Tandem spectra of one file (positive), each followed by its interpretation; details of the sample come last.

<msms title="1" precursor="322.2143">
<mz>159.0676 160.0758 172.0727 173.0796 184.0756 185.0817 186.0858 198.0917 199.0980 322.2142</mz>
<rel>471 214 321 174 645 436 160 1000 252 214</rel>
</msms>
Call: Tentative formulas, best first: C22H28NO+, score 0.22. It comes off at 504 s.

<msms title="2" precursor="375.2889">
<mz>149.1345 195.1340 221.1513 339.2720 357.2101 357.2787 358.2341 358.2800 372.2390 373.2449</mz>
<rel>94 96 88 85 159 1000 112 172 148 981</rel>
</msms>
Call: Losses from the precursor: H2O to 357.2787. Ion C24H39O3+, likely [M+H]+ of C24H38O3; structure open. Some main peaks are unassigned, so the spectrum may be mixed. It comes off at 438 s.

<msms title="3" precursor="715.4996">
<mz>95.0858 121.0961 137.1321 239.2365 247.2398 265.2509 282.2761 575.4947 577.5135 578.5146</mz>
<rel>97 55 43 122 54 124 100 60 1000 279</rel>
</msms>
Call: Fragments with one fitting formula: 121.0961 C4H13N2O2+, 95.0858 C7H11+. It comes off at 715 s.

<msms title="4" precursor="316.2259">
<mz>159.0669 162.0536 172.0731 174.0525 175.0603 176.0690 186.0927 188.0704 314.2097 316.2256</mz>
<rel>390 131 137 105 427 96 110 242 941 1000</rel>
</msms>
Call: Tentative composition C20H30NO2+. This scan alone may not settle the call. It comes off at 491 s.

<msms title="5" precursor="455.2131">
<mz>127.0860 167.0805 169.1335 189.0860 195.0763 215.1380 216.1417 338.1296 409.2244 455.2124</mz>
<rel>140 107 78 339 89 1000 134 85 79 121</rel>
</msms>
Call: Peaks explained: 215.1380 C10H19N2O3+, 189.0860 C7H13N2O4+, 167.0805 C8H11N2O2+, 127.0860 C6H11N2O+. Tentative composition C20H31N4O8+. Estimated probability 0.89. It comes off at 208 s.

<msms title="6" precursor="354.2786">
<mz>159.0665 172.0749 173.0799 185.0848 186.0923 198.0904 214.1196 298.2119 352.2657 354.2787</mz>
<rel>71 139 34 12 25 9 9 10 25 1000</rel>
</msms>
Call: Ion C24H36NO+, likely [M+H]+ of C24H35NO; structure open. Class: Quinolines and derivatives. This scan alone may not settle the call. Estimated probability 0.91. It comes off at 560 s.
Candidates for C24H35NO [M+H]+, with the chance of each: CCCCCCCCC=CCCCCCc1cc(=O)c2ccccc2[nH]1 (in silico) (10%) | none of these (90%)

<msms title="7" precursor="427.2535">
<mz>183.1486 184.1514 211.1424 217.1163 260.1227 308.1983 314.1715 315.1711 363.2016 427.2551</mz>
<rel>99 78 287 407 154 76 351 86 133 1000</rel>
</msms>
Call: Peaks explained: 314.1715 C14H24N3O5+, 260.1227 C10H18N3O5+, 217.1163 C9H17N2O4+, 211.1424 C11H19N2O2+. Ion C20H35N4O6+, likely [M+H]+ of C20H34N4O6; structure open. Estimated probability 0.70. It comes off at 194 s.

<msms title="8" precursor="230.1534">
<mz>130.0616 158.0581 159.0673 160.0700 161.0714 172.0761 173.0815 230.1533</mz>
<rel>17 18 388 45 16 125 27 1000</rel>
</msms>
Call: Tentative composition C15H20NO+. The call may need more than this one scan. Estimated probability 0.73. It comes off at 342 s.
Candidates for C15H19NO [M+H]+, with the chance of each: 2-hexyl-1H-quinolin-4-one, CCCCCCc1cc(=O)c2ccccc2[nH]1 (in silico) (12%) | 2-(2,3-dimethylbutyl)quinoline-4-one, CC(C)C(C)Cc1cc(=O)c2ccccc2[nH]1 (4%) | none of these (84%)

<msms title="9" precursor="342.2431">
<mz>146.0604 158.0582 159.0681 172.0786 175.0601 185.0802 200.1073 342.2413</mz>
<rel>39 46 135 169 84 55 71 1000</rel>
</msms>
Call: Assigned ions: 200.1073 C13H14NO+, 146.0604 C9H8NO+. Composition C22H32NO2+; not identified further. It comes off at 505 s.

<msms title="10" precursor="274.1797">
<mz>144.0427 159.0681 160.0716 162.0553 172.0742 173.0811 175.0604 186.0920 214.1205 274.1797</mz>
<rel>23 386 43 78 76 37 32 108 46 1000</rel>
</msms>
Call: Tentative composition C17H24NO2+. This ion alone may not settle the call. Estimated probability 0.57. It comes off at 407 s.

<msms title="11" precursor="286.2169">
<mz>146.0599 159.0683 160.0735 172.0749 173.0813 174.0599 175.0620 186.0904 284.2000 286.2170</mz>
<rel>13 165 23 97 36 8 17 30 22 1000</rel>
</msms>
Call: Fragments: 186.0904 C12H12NO+, 172.0749 C11H10NO+, 146.0599 C9H8NO+. [M+H]+ of C19H27NO; a weak lead is 2-Decyl-1H-quinolin-4-one, CCCCCCCCCCc1cc(=O)c2ccccc2[nH]1 or something close to it. Class: Quinolines and derivatives. Estimated probability 0.53. It comes off at 452 s.
Candidates for C19H27NO [M+H]+, with the chance of each: 2-Decyl-1H-quinolin-4-one, CCCCCCCCCCc1cc(=O)c2ccccc2[nH]1 (53%) | none of these (47%)

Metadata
Listed for the study as a whole: Pseudomonas, Stenotrophomonas, Achromobacter
MS platform: maXis
Material: bacterial culture
Health: cystic fibrosis lung isolate
Dataset: MicrobialIsolates CFlungs
